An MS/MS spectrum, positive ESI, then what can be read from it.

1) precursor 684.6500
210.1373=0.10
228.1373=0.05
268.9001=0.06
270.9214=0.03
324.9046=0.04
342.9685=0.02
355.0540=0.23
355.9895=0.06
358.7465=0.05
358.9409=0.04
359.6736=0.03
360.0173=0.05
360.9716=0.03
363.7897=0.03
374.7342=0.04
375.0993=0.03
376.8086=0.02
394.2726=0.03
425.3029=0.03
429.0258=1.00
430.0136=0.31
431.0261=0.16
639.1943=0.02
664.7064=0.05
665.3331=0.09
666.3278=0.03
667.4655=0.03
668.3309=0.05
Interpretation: Ion formula probably C42H86NO5+. Some main peaks are unassigned, so the spectrum may be mixed. Elutes at 17.8 min.

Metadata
Organism or sample type: Fungi
MS platform: amaZon X
Preparation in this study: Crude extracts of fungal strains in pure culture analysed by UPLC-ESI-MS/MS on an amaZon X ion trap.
This injection: method: UPLC-ESI-MS/MS, amaZon X; setting: root endosphere isolate; material: crude extract of pure fungal culture
Study: Metabolomics-based chemotaxonomy of root endophytic fungi - UPLC-ESI-MS/MS dataset
Accession: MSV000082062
